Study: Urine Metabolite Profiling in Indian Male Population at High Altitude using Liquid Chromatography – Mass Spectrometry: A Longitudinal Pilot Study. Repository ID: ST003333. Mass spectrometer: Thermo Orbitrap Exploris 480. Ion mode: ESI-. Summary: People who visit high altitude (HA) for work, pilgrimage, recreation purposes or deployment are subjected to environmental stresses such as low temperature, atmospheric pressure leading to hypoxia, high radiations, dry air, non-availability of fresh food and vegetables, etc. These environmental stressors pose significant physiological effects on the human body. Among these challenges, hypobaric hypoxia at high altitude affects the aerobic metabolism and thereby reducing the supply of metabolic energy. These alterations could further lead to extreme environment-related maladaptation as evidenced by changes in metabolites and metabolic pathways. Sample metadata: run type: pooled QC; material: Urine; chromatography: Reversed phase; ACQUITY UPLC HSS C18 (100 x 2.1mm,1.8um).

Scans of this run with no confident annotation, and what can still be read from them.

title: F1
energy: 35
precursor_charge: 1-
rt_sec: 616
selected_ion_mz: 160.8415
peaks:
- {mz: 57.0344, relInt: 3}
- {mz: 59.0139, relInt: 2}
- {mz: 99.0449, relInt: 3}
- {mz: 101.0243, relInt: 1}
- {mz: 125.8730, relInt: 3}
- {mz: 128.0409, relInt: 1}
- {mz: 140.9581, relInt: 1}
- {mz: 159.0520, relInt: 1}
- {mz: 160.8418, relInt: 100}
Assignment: Reads as inorganic or metal-containing ion. A better scan would help confirm this. Estimated probability 0.78.

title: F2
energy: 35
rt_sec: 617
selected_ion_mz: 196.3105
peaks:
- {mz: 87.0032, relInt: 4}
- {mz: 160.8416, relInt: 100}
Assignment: Reads as inorganic or metal-containing ion. Estimated probability 0.80.

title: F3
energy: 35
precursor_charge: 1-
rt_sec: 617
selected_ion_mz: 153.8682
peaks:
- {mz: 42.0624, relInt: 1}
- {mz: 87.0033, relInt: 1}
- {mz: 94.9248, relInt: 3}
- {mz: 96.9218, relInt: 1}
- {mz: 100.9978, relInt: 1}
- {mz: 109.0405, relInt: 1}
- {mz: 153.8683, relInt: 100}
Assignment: Reads as inorganic or metal-containing ion. A better scan would help confirm this. Estimated probability 0.78.

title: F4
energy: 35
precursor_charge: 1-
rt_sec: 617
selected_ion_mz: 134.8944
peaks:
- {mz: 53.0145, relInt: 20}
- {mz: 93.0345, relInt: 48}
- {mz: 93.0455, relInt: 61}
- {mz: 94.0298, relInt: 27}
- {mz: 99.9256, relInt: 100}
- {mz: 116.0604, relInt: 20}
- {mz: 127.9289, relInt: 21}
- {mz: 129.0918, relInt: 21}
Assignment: Not annotated.

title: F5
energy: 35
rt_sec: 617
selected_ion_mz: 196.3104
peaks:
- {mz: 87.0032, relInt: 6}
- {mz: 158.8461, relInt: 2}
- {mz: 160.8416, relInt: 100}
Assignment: Reads as inorganic or metal-containing ion. Estimated probability 0.80.

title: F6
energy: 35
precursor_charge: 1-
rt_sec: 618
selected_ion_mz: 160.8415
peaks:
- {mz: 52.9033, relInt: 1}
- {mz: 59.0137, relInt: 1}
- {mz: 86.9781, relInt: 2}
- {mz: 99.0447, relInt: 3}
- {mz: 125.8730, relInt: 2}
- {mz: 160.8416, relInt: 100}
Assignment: Reads as inorganic or metal-containing ion. A better scan would help confirm this. Estimated probability 0.78.

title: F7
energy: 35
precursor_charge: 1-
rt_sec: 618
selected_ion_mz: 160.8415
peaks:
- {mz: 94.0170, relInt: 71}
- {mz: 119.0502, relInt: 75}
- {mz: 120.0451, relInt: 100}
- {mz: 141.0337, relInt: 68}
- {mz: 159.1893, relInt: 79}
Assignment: Reads as inorganic or metal-containing ion. A better scan would help confirm this. Estimated probability 0.78.

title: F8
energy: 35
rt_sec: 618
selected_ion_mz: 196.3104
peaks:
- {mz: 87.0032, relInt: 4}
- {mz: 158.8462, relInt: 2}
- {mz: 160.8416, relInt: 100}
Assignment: Reads as inorganic or metal-containing ion. Estimated probability 0.80.

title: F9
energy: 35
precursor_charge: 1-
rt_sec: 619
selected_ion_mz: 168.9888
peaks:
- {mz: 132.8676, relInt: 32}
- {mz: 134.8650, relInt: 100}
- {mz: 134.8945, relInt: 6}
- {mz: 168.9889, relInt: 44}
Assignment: Reads as inorganic or metal-containing ion. Estimated probability 0.80.

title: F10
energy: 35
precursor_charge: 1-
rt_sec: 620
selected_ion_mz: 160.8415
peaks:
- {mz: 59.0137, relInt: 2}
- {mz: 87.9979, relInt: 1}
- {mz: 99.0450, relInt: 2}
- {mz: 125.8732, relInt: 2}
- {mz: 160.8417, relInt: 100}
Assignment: Reads as inorganic or metal-containing ion. A better scan would help confirm this. Estimated probability 0.78.

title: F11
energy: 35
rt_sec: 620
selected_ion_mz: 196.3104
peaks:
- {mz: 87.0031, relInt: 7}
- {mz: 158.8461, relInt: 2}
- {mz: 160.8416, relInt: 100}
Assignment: Reads as inorganic or metal-containing ion. Estimated probability 0.80.

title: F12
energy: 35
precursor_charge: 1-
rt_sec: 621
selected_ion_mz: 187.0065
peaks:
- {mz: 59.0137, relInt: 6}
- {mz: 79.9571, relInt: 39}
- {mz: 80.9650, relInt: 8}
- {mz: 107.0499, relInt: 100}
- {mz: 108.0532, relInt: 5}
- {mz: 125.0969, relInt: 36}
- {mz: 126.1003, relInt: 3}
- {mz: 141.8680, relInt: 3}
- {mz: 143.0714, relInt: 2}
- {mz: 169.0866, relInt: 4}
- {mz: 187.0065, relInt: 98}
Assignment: Likely p-Cresol sulfate, Cc1ccc(OS(=O)(=O)O)cc1 (C7H8O4S, [M-H]-). Class: Organic sulfuric acids and derivatives. Estimated probability 0.71.
Peak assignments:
187.0065: C7H7O4S- precursor
107.0499: C7H7O- (*Oc1ccc(C)cc1)
80.9650: HO3S-
59.0137: C2H3O2-
Possible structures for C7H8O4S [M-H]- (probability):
p-Cresol sulfate, Cc1ccc(OS(=O)(=O)O)cc1: 71%
o-cresol sulfate, Cc1ccccc1OS(=O)(=O)O: 5%
other: 24%

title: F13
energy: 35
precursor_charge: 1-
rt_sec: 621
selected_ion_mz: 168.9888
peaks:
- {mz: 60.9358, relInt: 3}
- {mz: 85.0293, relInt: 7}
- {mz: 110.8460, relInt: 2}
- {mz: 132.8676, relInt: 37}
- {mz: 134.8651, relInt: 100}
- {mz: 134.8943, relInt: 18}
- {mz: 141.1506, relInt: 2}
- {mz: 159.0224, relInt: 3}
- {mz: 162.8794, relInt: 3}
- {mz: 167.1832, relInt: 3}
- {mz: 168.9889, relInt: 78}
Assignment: Reads as inorganic or metal-containing ion. Estimated probability 0.80.

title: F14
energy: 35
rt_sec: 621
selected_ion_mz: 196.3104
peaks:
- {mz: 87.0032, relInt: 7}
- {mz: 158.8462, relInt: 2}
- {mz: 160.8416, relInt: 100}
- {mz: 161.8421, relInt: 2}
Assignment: Reads as inorganic or metal-containing ion. Estimated probability 0.80.

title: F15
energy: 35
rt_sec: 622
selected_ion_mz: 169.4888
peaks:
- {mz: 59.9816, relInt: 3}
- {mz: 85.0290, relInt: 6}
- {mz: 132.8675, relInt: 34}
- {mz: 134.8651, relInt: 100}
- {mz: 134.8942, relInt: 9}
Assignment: Reads as inorganic or metal-containing ion. Estimated probability 0.80.

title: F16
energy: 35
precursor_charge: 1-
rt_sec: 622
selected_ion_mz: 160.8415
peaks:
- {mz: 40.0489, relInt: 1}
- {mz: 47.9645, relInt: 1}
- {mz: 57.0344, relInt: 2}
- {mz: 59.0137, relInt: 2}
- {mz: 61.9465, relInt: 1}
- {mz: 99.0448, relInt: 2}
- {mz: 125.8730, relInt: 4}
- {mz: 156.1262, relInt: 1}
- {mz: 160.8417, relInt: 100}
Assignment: Reads as inorganic or metal-containing ion. A better scan would help confirm this. Estimated probability 0.78.

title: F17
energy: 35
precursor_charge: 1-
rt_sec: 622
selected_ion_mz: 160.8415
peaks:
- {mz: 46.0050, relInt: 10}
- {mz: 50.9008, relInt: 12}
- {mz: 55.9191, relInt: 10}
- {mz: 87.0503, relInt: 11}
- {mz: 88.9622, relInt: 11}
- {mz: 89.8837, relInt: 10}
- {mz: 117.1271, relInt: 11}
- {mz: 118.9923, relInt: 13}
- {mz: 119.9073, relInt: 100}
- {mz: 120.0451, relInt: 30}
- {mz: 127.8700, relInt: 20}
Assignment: Reads as inorganic or metal-containing ion. Estimated probability 0.80.

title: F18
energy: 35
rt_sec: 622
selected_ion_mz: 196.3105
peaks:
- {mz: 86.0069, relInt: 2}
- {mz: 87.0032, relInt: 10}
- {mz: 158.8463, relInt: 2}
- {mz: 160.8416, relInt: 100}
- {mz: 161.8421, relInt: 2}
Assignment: Reads as inorganic or metal-containing ion. Estimated probability 0.80.

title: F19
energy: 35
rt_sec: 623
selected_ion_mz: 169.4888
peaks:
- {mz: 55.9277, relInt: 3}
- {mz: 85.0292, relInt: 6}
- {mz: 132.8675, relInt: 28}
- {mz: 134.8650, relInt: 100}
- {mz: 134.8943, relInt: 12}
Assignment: Reads as inorganic or metal-containing ion. Estimated probability 0.80.

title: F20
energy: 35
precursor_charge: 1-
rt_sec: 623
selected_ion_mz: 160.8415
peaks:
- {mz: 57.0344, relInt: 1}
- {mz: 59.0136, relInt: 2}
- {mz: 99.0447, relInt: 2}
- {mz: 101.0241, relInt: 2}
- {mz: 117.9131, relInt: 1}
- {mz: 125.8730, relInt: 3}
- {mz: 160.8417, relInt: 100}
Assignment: Reads as inorganic or metal-containing ion. A better scan would help confirm this. Estimated probability 0.78.

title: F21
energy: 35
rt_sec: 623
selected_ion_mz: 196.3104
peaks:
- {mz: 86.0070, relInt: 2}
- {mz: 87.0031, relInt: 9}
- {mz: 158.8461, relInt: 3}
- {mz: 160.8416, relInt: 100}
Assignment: Reads as inorganic or metal-containing ion. Estimated probability 0.80.

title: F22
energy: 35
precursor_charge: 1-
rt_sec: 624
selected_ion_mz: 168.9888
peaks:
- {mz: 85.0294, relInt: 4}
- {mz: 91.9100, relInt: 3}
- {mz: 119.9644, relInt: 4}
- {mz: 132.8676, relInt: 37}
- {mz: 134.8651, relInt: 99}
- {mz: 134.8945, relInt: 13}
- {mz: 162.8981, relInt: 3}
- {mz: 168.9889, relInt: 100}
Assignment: Reads as inorganic or metal-containing ion. Estimated probability 0.80.

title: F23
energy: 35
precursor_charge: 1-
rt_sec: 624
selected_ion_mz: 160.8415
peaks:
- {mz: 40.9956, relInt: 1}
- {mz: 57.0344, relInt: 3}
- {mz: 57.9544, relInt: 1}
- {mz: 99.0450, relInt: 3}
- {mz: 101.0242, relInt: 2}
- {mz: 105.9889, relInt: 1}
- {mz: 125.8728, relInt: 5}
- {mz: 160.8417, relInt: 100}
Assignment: Reads as inorganic or metal-containing ion. A better scan would help confirm this. Estimated probability 0.78.

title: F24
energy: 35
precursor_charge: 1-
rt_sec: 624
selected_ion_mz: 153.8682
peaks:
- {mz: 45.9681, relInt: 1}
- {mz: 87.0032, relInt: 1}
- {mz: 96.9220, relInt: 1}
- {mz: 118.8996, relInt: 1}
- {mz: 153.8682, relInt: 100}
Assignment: Reads as inorganic or metal-containing ion. Estimated probability 0.65.

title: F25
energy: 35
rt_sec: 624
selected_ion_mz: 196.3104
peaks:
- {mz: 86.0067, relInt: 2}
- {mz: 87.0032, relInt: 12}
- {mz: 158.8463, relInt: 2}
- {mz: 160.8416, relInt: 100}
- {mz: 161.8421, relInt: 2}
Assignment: Reads as inorganic or metal-containing ion. A better scan would help confirm this. Estimated probability 0.78.

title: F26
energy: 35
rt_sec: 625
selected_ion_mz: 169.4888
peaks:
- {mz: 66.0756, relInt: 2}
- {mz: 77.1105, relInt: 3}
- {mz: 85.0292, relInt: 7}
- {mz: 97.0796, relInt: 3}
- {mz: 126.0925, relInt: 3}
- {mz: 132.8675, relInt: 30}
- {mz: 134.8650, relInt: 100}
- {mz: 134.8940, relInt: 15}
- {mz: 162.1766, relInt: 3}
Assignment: Reads as inorganic or metal-containing ion. Estimated probability 0.80.

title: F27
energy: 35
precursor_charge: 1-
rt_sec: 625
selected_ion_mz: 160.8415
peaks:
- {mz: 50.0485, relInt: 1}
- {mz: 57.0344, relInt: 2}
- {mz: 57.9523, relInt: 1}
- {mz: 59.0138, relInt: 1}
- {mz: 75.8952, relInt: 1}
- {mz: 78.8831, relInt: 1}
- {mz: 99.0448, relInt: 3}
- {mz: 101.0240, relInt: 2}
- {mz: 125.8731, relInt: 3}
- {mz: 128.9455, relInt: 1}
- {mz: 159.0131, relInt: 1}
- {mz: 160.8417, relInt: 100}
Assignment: Reads as inorganic or metal-containing ion. A better scan would help confirm this. Estimated probability 0.78.

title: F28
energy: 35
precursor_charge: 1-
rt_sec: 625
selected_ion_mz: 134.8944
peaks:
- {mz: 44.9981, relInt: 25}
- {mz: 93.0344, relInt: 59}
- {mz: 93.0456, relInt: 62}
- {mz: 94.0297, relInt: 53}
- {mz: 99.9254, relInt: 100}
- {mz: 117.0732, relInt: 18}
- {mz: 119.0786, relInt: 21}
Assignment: Not annotated.

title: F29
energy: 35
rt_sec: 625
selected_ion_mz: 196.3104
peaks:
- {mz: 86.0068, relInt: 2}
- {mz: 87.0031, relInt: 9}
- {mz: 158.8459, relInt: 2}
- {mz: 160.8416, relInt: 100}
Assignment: Reads as inorganic or metal-containing ion. Estimated probability 0.80.
